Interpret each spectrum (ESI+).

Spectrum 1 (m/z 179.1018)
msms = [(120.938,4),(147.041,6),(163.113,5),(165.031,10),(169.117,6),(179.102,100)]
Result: Tentative composition C9H16NaO2+. Another ion of the same compound would help confirm this. Retention 269 s.

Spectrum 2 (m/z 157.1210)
msms = [(93.051,12),(93.069,7,"C7H9+ (C2H8O2 lost)"),(94.071,13),(95.052,8),(95.084,10,"C7H11+ (C2H6O2 lost)"),(97.064,8,"C6H9O+ (C3H8O lost)"),(97.098,8),(111.116,9,"C8H15+ (CH2O2 lost)"),(114.924,7),(121.098,16),(139.062,8),(139.111,100,"C9H15O+ (H2O lost)"),(140.108,12),(157.123,51,"C9H17O2+ (precursor)")]
Result: Likely formula C9H16O2 ([M+H]+, ion C9H17O2+). A better scan would help confirm this. Retention 269 s.
Candidates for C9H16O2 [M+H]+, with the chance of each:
- ethyl 2-heptenoate, CCCCC=CC(=O)OCC, p=10%
- 2-Hydroxy-2,6,6-trimethylcyclohexanone, CC1(C)CCCC(C)(O)C1=O, p=6%
- 2,2,4,5,5-pentamethyloxolan-3-one, CC1C(=O)C(C)(C)OC1(C)C, p=4%
- prop-1-en-2-yl 2-methylpentanoate, C=C(C)OC(=O)C(C)CCC, p=4%
- 5-methylhex-1-enyl acetate, CC(=O)OC=CCCC(C)C, p=3%
- other, p=73%

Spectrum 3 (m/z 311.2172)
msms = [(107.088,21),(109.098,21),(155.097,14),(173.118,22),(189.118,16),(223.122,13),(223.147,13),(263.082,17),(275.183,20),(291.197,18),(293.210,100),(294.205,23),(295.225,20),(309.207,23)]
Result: Neutral losses: H2O to 293.210. Candidate ion formulas, none certain: C18H31O4+ (score 0.46, explains 41%). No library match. Retention 265 s.

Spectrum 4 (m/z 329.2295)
msms = [(135.118,10,"C10H15+"),(153.087,11),(157.119,18),(173.113,18),(177.087,17),(192.036,17),(211.132,37,"C12H19O3+"),(217.085,11),(265.216,13,"C17H29O2+ (CH2O2 + H2O lost)"),(275.220,13,"C15H31O4+ (C3H2O lost)"),(293.211,100,"C18H29O3+ (2 H2O lost)"),(311.147,10),(311.218,40,"C18H31O4+ (H2O lost)"),(312.227,10)]
Result: Tentative composition C18H33O5+. A better scan would help confirm this. Retention 268 s.

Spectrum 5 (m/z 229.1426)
msms = [(87.046,11),(91.049,7),(99.079,9,"C6H11O+"),(133.040,8),(153.094,6),(158.087,10),(175.108,8),(176.097,11),(186.194,7),(193.115,26),(211.131,100,"C12H19O3+ (H2O lost)"),(212.113,8),(212.134,10),(229.143,17,"C12H21O4+ (precursor)")]
Result: Tentative composition C12H21O4+. A better scan would help confirm this. Retention 267 s.

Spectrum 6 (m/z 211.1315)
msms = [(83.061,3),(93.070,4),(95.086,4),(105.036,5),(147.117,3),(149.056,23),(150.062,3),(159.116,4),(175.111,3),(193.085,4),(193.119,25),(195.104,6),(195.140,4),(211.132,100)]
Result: Tentative composition C12H19O3+. Retention 266 s.

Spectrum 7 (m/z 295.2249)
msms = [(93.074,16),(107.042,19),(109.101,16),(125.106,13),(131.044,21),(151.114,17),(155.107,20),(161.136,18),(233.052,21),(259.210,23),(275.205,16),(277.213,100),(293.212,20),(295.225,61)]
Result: Composition C18H31O3+; not identified further. Retention 272 s.

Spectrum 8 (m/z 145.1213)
msms = [(89.038,2),(89.061,18),(90.049,1),(97.070,1),(97.100,2,"C7H13+ (CH4O2 lost)"),(100.079,1),(101.060,4,"C5H9O2+ (C3H8 lost)"),(103.044,2),(103.075,9,"C5H11O2+ (C3H6 lost)"),(104.078,2),(109.102,3,"C8H13+ (2 H2O lost)"),(122.015,2),(127.107,2),(145.121,100,"C8H17O2+ (precursor)")]
Result: Likely formula C8H16O2 ([M+H]+, ion C8H17O2+). A better scan would help confirm this. Retention 274 s.
Candidates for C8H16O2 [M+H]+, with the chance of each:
- octanoate, CCCCCCCC(=O)O, p=21%
- 6-Methylheptanoic acid, CC(C)CCCCC(=O)O, p=5%
- Methyl heptanoate, CCCCCCC(=O)OC, p=4%
- other, p=70%

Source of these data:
Source given for the study: environmental samples
Instrument: maXis
Method: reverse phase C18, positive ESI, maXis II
Treatment: cadaver decomposition
Setting: semi-arid steppe facility
Material: soil swab near human cadaver
Project: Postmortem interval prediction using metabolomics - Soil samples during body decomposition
